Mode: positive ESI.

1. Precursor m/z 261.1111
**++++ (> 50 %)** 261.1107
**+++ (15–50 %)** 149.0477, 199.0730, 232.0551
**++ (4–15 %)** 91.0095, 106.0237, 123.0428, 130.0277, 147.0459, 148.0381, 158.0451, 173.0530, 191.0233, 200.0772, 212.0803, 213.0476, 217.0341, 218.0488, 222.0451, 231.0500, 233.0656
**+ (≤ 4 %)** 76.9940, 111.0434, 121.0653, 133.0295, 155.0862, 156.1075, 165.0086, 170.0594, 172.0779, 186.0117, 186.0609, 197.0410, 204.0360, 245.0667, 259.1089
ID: Small ions: 121.0653 C8H9O+. No formula scored well. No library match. Retention 0.6 min.

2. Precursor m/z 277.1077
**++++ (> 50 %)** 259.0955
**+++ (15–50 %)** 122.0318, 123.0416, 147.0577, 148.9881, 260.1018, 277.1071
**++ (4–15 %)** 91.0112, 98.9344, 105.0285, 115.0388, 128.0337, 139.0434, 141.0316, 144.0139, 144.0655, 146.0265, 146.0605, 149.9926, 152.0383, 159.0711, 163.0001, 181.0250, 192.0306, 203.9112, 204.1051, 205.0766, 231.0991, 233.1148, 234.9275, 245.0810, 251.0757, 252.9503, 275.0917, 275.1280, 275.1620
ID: Ion formula C15H17O5+; adduct and structure open. Retention 0.8 min.

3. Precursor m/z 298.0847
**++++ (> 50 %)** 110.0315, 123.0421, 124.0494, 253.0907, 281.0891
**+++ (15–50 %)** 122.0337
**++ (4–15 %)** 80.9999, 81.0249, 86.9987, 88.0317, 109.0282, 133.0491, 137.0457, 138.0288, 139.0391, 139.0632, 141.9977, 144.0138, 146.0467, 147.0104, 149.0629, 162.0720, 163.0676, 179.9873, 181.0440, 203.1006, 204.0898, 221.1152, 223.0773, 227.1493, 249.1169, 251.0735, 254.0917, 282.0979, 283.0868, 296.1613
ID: Small ions: 139.0391 C7H7O3+, 109.0282 C6H5O2+. No formula scored well. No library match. Retention 1.6 min.

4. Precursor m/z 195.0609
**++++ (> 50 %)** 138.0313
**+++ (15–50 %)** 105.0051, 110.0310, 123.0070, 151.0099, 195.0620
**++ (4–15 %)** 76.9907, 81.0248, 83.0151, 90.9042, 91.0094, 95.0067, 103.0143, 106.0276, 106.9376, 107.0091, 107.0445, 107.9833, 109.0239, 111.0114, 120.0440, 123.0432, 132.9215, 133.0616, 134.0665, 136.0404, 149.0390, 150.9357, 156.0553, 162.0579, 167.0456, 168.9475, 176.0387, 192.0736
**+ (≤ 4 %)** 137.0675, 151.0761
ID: No formula scored well. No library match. Retention 2.2 min.

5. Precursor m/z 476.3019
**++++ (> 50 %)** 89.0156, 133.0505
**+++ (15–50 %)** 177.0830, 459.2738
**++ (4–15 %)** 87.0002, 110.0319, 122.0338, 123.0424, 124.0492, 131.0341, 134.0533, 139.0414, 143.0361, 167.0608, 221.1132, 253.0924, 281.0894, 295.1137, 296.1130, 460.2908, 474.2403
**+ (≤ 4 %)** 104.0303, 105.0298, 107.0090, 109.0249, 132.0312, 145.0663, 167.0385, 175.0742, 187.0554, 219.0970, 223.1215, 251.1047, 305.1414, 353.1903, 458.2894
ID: Best ion formula, uncertain: C27H42NO6+. This scan alone may not settle the call. Retention 2.4 min.

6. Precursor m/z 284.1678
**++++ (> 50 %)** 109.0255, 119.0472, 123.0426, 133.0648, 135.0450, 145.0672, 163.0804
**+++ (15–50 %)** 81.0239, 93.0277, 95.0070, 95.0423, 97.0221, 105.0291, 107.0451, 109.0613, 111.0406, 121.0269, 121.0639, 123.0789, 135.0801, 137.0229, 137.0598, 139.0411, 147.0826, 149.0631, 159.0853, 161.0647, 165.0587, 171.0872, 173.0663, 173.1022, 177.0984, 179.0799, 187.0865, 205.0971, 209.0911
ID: Small ions: 137.0598 C8H9O2+, 135.0801 C9H11O+. No formula scored well. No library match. Retention 2.6 min.

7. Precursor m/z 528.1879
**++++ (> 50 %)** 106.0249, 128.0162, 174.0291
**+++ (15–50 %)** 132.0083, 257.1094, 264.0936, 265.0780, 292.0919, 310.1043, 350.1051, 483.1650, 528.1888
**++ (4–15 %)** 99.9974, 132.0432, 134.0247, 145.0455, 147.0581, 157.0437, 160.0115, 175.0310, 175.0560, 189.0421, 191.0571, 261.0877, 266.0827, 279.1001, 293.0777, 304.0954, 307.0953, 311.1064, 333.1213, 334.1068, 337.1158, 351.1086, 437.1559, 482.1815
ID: Neutral losses: CH3NO to 483.1650, CH2O2 to 482.1815. No formula scored well. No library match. Retention 2.7 min.

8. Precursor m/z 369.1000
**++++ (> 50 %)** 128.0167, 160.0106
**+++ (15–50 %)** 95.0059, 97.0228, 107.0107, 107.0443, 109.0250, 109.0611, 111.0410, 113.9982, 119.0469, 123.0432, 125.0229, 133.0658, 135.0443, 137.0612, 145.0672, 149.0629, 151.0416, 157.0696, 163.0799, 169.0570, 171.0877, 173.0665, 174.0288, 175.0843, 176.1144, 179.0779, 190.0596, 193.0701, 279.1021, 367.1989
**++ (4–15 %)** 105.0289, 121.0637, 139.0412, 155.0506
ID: Small ions: 171.0877 C6H11N4O2+, 125.0229 C6H5O3+. No formula scored well. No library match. Retention 2.7 min.

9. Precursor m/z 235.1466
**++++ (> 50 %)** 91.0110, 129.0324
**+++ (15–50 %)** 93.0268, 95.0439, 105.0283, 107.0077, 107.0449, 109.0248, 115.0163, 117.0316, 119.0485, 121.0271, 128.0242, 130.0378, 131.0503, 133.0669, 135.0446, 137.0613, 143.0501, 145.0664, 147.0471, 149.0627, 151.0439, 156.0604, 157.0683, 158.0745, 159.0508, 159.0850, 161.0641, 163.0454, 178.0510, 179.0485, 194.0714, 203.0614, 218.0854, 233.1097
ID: No formula scored well. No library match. Retention 2.7 min.

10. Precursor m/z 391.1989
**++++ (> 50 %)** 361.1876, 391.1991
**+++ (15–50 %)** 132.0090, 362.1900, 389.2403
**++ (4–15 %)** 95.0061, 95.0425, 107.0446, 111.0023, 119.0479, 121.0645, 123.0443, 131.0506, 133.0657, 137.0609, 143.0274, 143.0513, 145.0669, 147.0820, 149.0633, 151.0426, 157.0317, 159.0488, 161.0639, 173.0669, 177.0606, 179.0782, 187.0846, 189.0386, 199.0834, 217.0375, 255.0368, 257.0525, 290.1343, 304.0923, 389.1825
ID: Neutral losses: CH2O to 361.1876. Small ions: 121.0645 C8H9O+. No formula scored well. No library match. Retention 2.8 min.

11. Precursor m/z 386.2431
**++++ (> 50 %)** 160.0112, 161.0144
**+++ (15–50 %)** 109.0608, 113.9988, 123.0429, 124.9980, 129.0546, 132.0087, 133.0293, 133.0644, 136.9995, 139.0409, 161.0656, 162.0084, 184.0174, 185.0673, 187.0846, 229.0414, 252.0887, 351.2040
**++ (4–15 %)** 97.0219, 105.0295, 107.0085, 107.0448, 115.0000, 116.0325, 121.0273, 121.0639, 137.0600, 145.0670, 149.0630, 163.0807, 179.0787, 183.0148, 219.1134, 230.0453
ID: Small ions: 137.0600 C8H9O2+, 133.0644 C9H9O+, 129.0546 C6H9O3+. No formula scored well. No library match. Retention 2.8 min.

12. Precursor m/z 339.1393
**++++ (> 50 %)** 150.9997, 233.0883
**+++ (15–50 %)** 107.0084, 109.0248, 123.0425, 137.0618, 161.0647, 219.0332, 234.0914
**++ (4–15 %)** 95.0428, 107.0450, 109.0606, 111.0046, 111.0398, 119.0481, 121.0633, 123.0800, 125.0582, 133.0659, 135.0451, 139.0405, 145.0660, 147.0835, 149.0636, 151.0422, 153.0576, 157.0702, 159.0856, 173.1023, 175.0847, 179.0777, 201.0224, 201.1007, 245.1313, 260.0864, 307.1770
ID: Small ions: 123.0800 C8H11O+. No formula scored well. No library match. Retention 2.9 min.

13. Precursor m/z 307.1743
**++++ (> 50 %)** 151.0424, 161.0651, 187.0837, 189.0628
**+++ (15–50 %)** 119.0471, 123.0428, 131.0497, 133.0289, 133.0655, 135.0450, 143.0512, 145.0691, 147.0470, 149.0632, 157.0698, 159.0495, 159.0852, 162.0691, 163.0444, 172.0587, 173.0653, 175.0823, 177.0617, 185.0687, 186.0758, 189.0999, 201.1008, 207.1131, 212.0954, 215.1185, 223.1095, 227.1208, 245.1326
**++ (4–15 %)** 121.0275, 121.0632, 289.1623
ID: Neutral losses: H2O to 289.1623. No formula scored well. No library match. Retention 2.9 min.

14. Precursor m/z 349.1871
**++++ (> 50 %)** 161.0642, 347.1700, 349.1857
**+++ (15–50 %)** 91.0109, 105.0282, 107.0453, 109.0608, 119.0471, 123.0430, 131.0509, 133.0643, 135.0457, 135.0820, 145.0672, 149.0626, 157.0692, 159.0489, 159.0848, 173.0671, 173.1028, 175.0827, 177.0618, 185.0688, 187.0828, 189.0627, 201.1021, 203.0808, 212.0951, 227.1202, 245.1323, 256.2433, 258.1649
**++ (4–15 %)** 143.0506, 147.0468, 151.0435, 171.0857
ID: Small ions: 173.1028 C6H13N4O2+, 133.0643 C9H9O+. No formula scored well. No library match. Retention 2.9 min.

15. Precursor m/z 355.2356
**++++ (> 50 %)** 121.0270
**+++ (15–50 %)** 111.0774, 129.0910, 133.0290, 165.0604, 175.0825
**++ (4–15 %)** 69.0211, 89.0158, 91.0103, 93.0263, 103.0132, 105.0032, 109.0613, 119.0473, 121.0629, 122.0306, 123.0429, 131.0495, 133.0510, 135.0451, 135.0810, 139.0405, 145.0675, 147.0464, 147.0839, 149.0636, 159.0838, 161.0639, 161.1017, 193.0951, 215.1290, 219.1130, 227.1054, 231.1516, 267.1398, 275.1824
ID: Small ions: 135.0810 C9H11O+, 133.0510 C6H5N4+, 129.0910 C7H13O2+. No formula scored well. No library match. Retention 3.0 min.

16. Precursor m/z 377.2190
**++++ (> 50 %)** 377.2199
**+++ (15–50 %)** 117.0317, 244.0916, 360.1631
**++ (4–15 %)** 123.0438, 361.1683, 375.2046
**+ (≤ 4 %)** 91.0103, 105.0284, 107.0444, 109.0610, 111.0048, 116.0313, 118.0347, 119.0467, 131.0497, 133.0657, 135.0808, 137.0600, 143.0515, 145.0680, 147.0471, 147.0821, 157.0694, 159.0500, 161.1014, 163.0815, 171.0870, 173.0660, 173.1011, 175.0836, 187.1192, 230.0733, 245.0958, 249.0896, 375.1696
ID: Small ions: 137.0600 C8H9O2+, 135.0808 C9H11O+. No formula scored well. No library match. Retention 3.0 min.

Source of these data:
Source: Pseudo-nitzschia multistriata
Acquired on: impact HD
Extract: methanol; C18 solid phase extraction
Material: culture supernatant (exometabolome)
Data set: Pseudo-nitzschia multistriata
